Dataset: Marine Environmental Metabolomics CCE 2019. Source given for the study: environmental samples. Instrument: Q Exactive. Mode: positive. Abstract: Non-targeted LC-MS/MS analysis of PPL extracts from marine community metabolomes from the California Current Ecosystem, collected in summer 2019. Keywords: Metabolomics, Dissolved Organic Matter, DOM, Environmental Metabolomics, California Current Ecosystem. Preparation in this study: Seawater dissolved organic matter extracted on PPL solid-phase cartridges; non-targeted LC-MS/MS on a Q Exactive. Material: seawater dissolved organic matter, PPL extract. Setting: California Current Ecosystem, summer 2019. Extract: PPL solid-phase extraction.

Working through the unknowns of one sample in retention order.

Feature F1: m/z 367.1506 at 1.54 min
moz:144.0811 ab:10 id:C10H10N+; moz:156.0812 ab:13 id:C11H10N+; moz:202.0863 ab:15 id:C12H12NO2+; moz:229.1004 ab:14; moz:230.0814 ab:22 id:C13H12NO3+; moz:247.1068 ab:11; moz:303.0948 ab:16; moz:321.1074 ab:23; moz:331.0911 ab:15; moz:332.1165 ab:11; moz:349.1022 ab:43; moz:349.1402 ab:35 id:C17H21N2O6+ (loss of H2O); moz:350.1272 ab:19; moz:367.1514 ab:100 id:C17H23N2O7+ precursor
-> Ion C17H23N2O7+, likely [M+H]+ of C17H22N2O7; structure open. (p = 0.94)

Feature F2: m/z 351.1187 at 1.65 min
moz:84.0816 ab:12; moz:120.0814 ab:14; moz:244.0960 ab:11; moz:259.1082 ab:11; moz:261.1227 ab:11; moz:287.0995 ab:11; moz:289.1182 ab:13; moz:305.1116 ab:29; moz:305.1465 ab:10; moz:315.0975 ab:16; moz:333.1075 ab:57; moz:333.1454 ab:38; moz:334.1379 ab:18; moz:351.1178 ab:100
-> Ion formula probably C16H19N2O7+.

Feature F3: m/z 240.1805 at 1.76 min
moz:89.0603 ab:65 id:C4H9O2+; moz:95.0494 ab:7 id:C6H7O+; moz:99.0443 ab:10 id:C5H7O2+; moz:103.0395 ab:13 id:C4H7O3+; moz:113.0601 ab:8 id:C6H9O2+; moz:127.0754 ab:12 id:C7H11O2+; moz:133.0860 ab:36; moz:159.0653 ab:12; moz:173.0812 ab:12; moz:194.0816 ab:12; moz:195.1230 ab:100 id:C8H19O5+ (loss of C2H7N); moz:222.0763 ab:19; moz:222.1099 ab:12; moz:222.1477 ab:15
-> Ion C10H26NO5+, likely [M+NH4]+ of C10H22O5; structure open. (p = 0.90)

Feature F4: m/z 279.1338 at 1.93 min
moz:116.0709 ab:4 id:C5H10NO2+; moz:126.0917 ab:3 id:C7H12NO+; moz:136.0759 ab:5 id:C8H10NO+; moz:145.1016 ab:3; moz:147.0921 ab:6 id:C9H11N2+; moz:149.0235 ab:4 id:C8H5O3+; moz:215.1389 ab:6; moz:225.1962 ab:4; moz:233.0921 ab:3 id:C12H13N2O3+ (loss of C2H6O); moz:233.1333 ab:4; moz:261.0875 ab:7; moz:261.1239 ab:19 id:C14H17N2O3+ (loss of H2O); moz:262.1088 ab:4 id:C14H16NO4+ (loss of NH3); moz:279.1358 ab:100 id:C14H19N2O4+ precursor
-> Ion C14H19N2O4+, likely [M+H]+ of C14H18N2O4; structure open. (p = 0.84)

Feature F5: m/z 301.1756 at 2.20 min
moz:81.0705 ab:19 id:C6H9+; moz:85.0654 ab:24 id:C5H9O+; moz:86.0971 ab:3; moz:109.0651 ab:17 id:C7H9O+; moz:114.0917 ab:100 id:C6H12NO+; moz:127.0755 ab:26 id:C7H11O2+; moz:131.1180 ab:63 id:C6H15N2O+; moz:158.0816 ab:5 id:C7H12NO3+; moz:175.1077 ab:14 id:C7H15N2O3+; moz:237.0744 ab:3; moz:257.1860 ab:14 id:C13H25N2O3+ (loss of CO2); moz:284.1137 ab:4; moz:301.1797 ab:15 id:C14H25N2O5+ precursor
-> Ion formula probably C14H25N2O5+. (p = 0.86)

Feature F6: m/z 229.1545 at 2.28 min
moz:86.0970 ab:60 id:C5H12N+; moz:116.0709 ab:100 id:C5H10NO2+; moz:229.1544 ab:15 id:C11H21N2O3+ precursor
-> [M+H]+ of C11H20N2O3; a weak lead is H-Ile-Pro-OH, CCC(C)C(N)C(=O)N1CCCC1C(=O)O or something close to it. Likely class: Carboxylic acids and derivatives. (p = 0.51).
Possible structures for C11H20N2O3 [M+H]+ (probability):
- H-Ile-Pro-OH, CCC(C)C(N)C(=O)N1CCCC1C(=O)O: 18%
- Leucylproline, CC(C)CC(N)C(=O)N1CCCC1C(=O)O: 14%
- none of these: 68%

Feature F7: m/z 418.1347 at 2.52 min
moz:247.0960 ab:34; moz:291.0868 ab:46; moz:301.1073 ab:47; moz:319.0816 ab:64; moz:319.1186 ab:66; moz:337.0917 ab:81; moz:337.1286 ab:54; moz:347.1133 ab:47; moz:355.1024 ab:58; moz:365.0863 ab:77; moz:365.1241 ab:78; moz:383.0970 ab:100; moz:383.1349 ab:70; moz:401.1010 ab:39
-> Ion formula probably C17H24NO11+.

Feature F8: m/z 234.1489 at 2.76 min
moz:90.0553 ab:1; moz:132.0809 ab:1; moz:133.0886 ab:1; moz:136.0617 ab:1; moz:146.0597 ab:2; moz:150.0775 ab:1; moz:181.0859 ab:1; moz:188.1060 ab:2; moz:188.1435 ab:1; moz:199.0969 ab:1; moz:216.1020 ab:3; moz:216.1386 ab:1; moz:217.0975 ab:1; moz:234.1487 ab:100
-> Ion formula C14H20NO2+; adduct and structure open.

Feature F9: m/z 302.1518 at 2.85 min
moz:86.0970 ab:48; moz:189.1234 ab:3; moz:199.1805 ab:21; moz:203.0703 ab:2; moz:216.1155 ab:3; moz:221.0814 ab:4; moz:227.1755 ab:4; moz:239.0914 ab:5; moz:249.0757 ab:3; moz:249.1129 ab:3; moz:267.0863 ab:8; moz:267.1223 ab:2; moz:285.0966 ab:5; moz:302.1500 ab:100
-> Reads as calcium adduct ion (CaC12H26N2O4+). (p = 0.54)

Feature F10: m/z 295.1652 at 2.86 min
moz:86.0970 ab:100 id:C5H12N+; moz:120.0810 ab:12 id:C8H10N+; moz:136.0758 ab:16 id:C8H10NO+; moz:150.0775 ab:34; moz:165.0547 ab:8 id:C9H9O3+; moz:166.0862 ab:6 id:C9H12NO2+; moz:182.0813 ab:15 id:C9H12NO3+; moz:232.0969 ab:4; moz:249.1227 ab:4; moz:277.1181 ab:11; moz:278.1028 ab:4; moz:295.1670 ab:27 id:C15H23N2O4+ precursor
-> [M+H]+ of C15H22N2O4; a weak lead is H-Leu-Tyr-OH, CC(C)CC(N)C(=O)NC(Cc1ccc(O)cc1)C(=O)O or something close to it. Likely class: Carboxylic acids and derivatives. (p = 0.53).
Possible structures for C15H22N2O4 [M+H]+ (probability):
- H-Leu-Tyr-OH, CC(C)CC(N)C(=O)NC(Cc1ccc(O)cc1)C(=O)O: 53%
- Ile-Tyr, CCC(C)C(N)C(=O)NC(Cc1ccc(O)cc1)C(=O)O: 11%
- none of these: 36%

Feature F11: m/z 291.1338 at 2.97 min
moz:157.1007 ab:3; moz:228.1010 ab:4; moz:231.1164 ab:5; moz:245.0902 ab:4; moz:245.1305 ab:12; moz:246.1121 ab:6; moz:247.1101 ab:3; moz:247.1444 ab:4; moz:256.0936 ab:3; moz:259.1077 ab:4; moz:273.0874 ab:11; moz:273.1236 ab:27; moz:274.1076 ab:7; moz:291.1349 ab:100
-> Ion formula probably C15H19N2O4+. Another ion of the same compound would help confirm this.

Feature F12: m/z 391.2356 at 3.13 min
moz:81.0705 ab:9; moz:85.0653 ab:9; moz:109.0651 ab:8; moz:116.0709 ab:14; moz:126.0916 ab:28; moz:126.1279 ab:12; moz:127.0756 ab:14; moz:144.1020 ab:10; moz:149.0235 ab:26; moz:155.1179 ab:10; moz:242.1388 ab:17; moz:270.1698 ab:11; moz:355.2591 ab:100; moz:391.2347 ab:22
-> Mass differences fit HCl to 355.2591. Fragments with one fitting formula: 155.1179 C8H15N2O+, 149.0235 C8H5O3+, 144.1020 C7H14NO2+, 127.0756 C7H11O2+, 126.1279 C8H16N+, 126.0916 C7H12NO+, 116.0709 C5H10NO2+, 109.0651 C7H9O+, 85.0653 C5H9O+, 81.0705 C6H9+. Commonly read as 149.0235 (phthalate), though other structures fit. No confident formula. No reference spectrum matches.

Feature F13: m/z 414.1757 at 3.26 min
moz:287.1277 ab:33 id:C17H19O4+; moz:315.0863 ab:39 id:C17H15O6+ (loss of C2H13NO3); moz:315.1230 ab:59 id:C18H19O5+ (loss of CH9NO4); moz:333.0968 ab:58; moz:333.1340 ab:58 id:C18H21O6+ (loss of CH7NO3); moz:343.1179 ab:44 id:C19H19O6+ (loss of H9NO3); moz:351.1079 ab:54 id:C17H19O8+ (loss of C2H9NO); moz:361.0911 ab:55; moz:361.1288 ab:79 id:C19H21O7+ (loss of 2 H2O + NH3); moz:379.1019 ab:100; moz:379.1403 ab:97 id:C19H23O8+ (loss of H2O + NH3); moz:397.1043 ab:48; moz:397.1599 ab:40; moz:414.1802 ab:32 id:C19H28NO9+ precursor
-> Ion C19H28NO9+, likely [M+NH4]+ of C19H24O9; structure open. (p = 0.96)

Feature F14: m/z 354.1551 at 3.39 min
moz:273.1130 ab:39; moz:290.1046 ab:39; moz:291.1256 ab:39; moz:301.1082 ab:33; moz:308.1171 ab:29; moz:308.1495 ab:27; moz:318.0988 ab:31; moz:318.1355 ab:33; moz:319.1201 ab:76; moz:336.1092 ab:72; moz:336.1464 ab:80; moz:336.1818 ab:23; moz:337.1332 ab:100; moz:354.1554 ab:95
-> Ion formula probably C17H24NO7+.

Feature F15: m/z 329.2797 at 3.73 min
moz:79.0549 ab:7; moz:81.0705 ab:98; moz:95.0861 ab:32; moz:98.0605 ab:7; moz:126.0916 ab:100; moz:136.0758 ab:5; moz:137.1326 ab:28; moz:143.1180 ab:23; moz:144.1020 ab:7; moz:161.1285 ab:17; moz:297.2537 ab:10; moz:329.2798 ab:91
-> Candidate ion formulas, none certain: C18H37N2O3+ (score 0.78, explains 89%). If right, neutral C18H36N2O3, [M+H]+. If C18H37N2O3+: peaks explained: 297.2537 C17H33N2O2+, 161.1285 C7H17N2O2+, 144.1020 C7H14NO2+, 143.1180 C7H15N2O+, 137.1326 C10H17+, 136.0758 C8H10NO+, 126.0916 C7H12NO+, 98.0605 C5H8NO+, 95.0861 C7H11+, 81.0705 C6H9+, 79.0549 C6H7+. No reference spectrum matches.

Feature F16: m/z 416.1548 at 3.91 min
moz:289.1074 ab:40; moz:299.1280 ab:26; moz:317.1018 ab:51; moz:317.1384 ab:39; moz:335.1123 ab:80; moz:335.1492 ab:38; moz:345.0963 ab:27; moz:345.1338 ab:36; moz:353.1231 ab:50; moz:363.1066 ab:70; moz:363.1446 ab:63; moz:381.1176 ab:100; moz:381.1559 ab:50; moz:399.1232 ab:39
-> Ion C18H26NO10+, likely [M+NH4]+ of C18H22O10; structure open.

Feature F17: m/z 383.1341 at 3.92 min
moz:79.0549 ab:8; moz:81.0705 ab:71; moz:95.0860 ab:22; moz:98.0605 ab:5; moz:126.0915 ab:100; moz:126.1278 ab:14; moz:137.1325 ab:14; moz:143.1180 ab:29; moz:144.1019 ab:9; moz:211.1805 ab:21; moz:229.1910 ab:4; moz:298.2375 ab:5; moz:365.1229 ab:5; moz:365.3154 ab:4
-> Ion formula probably C18H23O9+. A better scan would help confirm this.

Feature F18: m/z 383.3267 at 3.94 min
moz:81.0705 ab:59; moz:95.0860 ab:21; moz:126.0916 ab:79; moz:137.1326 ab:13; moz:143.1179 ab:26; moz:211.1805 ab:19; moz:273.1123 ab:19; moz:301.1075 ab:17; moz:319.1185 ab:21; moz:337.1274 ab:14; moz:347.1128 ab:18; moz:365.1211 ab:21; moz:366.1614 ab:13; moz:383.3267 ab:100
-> Ion formula probably C22H43N2O3+.

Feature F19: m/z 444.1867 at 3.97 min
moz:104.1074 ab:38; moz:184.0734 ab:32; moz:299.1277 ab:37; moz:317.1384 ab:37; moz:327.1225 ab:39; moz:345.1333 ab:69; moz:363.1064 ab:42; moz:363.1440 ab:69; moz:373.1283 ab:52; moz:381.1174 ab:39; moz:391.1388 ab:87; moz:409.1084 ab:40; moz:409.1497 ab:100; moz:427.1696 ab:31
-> Fragments with one fitting formula: 104.1074 C5H14NO+. Commonly read as 104.1074 (choline), though other structures fit. Candidate ion formulas, none certain: C20H30NO10+ (score 0.42, explains 59%). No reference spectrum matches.

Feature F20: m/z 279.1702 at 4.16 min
moz:84.0814 ab:5 id:C5H10N+; moz:86.0970 ab:100 id:C5H12N+; moz:93.0705 ab:5 id:C7H9+; moz:120.0811 ab:92 id:C8H10N+; moz:135.1170 ab:5 id:C10H15+; moz:153.1274 ab:10 id:C10H17O+; moz:166.0863 ab:16 id:C9H12NO2+; moz:173.0961 ab:4; moz:215.1049 ab:4; moz:233.1184 ab:4; moz:234.1124 ab:4; moz:261.1206 ab:6; moz:262.1073 ab:4; moz:279.1704 ab:26 id:C15H23N2O3+ precursor
-> [M+H]+ of C15H22N2O3; a weak lead is H-Leu-Phe-OH, CC(C)CC(N)C(=O)NC(Cc1ccccc1)C(=O)O or something close to it. (p = 0.50).
Possible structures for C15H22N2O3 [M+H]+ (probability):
- H-Leu-Phe-OH, CC(C)CC(N)C(=O)NC(Cc1ccccc1)C(=O)O: 50%
- H-Ile-Phe, CCC(C)C(N)C(=O)NC(Cc1ccccc1)C(=O)O: 6%
- none of these: 44%

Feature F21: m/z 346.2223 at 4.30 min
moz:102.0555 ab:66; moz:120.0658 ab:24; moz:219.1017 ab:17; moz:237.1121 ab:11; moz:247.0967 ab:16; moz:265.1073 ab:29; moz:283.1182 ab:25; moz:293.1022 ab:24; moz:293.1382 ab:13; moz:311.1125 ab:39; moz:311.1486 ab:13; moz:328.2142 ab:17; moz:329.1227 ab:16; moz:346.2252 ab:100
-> Ion C17H32NO6+, likely [M+H]+ of C17H31NO6; structure open.

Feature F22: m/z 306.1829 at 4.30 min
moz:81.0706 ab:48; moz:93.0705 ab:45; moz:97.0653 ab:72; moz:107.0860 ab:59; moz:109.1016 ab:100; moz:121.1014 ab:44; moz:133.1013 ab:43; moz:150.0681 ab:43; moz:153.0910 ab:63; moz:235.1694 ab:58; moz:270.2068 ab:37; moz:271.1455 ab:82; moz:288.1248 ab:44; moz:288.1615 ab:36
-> Mass differences fit H2O + NH3 to 271.1455, HCl to 270.2068. Fragments with one fitting formula: 109.1016 C8H13+, 107.0860 C8H11+, 97.0653 C6H9O+, 93.0705 C7H9+, 81.0706 C6H9+. No confident formula. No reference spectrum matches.

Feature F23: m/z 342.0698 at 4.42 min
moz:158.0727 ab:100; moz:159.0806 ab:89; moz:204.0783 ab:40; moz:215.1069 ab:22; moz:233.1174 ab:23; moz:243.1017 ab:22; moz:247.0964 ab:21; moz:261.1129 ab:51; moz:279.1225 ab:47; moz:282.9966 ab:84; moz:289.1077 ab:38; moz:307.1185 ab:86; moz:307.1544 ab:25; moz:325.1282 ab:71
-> Reads as calcium adduct ion (CaC9H20NO10+). (p = 0.63)

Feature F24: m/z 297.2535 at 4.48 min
moz:79.0548 ab:4 id:C6H7+; moz:81.0705 ab:63 id:C6H9+; moz:95.0860 ab:16 id:C7H11+; moz:98.0605 ab:7 id:C5H8NO+; moz:126.0915 ab:100 id:C7H12NO+; moz:137.1325 ab:5 id:C10H17+; moz:143.1179 ab:18 id:C7H15N2O+; moz:144.1019 ab:7 id:C7H14NO2+; moz:161.1284 ab:9 id:C7H17N2O2+; moz:175.0872 ab:3; moz:297.2535 ab:43 id:C17H33N2O2+ precursor
-> Ion formula probably C17H33N2O2+. (p = 0.79)

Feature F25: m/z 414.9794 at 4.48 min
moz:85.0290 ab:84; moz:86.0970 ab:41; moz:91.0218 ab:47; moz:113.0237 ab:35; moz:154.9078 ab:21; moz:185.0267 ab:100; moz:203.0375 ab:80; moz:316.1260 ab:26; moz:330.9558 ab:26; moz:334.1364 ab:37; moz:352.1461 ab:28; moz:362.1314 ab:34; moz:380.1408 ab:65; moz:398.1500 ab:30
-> Fragments with one fitting formula: 113.0237 C5H5O3+, 86.0970 C5H12N+, 85.0290 C4H5O2+. Commonly read as 86.0970 (leucine or isoleucine immonium), though other structures fit. No confident formula. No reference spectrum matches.

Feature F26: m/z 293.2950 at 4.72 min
moz:84.0814 ab:33 id:C5H10N+; moz:138.1278 ab:33 id:C9H16N+; moz:152.1436 ab:16 id:C10H18N+; moz:154.1591 ab:41 id:C10H20N+; moz:155.1542 ab:15 id:C9H19N2+; moz:190.0863 ab:24; moz:222.2216 ab:100 id:C15H28N+ (loss of C4H9N); moz:223.2169 ab:16 id:C14H27N2+ (loss of C5H10); moz:225.2326 ab:18 id:C14H29N2+ (loss of C5H8); moz:248.1281 ab:27; moz:257.0916 ab:16; moz:275.1009 ab:33; moz:275.1342 ab:20; moz:293.2950 ab:84 id:C19H37N2+ precursor
-> Ion formula probably C19H37N2+. (p = 0.83)

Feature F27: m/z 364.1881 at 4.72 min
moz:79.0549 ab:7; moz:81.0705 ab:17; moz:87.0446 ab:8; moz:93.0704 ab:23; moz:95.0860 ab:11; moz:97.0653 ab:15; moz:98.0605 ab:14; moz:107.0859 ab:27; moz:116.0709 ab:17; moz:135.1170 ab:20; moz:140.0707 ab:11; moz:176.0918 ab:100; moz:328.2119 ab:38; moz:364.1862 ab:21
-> Mass differences fit HCl to 328.2119. Fragments with one fitting formula: 140.0707 C7H10NO2+, 135.1170 C10H15+, 116.0709 C5H10NO2+, 107.0859 C8H11+, 98.0605 C5H8NO+, 97.0653 C6H9O+, 95.0860 C7H11+, 93.0704 C7H9+, 87.0446 C4H7O2+, 81.0705 C6H9+, 79.0549 C6H7+. No confident formula. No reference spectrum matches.

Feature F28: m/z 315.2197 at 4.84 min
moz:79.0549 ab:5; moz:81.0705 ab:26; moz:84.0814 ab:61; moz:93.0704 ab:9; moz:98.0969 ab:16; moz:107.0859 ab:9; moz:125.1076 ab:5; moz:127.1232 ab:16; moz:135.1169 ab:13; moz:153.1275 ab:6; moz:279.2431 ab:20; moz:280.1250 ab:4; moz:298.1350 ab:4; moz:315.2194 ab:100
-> Mass differences fit HCl to 279.2431. Fragments with one fitting formula: 153.1275 C10H17O+, 135.1169 C10H15+, 127.1232 C7H15N2+, 125.1076 C7H13N2+, 107.0859 C8H11+, 98.0969 C6H12N+, 93.0704 C7H9+, 84.0814 C5H10N+, 81.0705 C6H9+, 79.0549 C6H7+. Commonly read as 84.0814 (lysine or pipecolate immonium), though other structures fit. No confident formula. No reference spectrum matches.

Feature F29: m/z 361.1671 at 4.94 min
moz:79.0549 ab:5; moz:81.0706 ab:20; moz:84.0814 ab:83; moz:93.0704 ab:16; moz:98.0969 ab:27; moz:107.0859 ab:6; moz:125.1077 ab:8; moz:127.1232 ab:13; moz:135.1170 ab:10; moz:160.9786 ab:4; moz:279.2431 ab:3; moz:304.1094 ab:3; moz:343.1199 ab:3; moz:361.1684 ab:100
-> Fragments with one fitting formula: 135.1170 C10H15+, 127.1232 C7H15N2+, 125.1077 C7H13N2+, 107.0859 C8H11+, 98.0969 C6H12N+, 93.0704 C7H9+, 84.0814 C5H10N+, 81.0706 C6H9+, 79.0549 C6H7+. Commonly read as 84.0814 (lysine or pipecolate immonium), though other structures fit. Candidate ion formulas, none certain: C20H26ClN2O2+ (score 0.38, explains 81%). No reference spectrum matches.
